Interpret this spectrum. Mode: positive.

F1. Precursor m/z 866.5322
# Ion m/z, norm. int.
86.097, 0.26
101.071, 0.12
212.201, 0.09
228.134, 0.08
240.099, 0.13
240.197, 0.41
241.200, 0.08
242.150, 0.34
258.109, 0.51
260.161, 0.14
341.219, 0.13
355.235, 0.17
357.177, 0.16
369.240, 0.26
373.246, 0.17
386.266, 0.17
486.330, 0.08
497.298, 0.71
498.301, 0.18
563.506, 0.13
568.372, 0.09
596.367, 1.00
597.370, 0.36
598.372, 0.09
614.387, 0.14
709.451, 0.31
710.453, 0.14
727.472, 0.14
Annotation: Small ions: 101.071 C4H9N2O+, 86.097 C5H12N+. RT 28.7 min.

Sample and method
Sample origin: Pseudomonas putida
Acquired on: maXis
Preparation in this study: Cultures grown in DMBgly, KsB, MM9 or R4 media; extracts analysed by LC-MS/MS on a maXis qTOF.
This injection: medium: DMBgly; strain: BW11M1
Title: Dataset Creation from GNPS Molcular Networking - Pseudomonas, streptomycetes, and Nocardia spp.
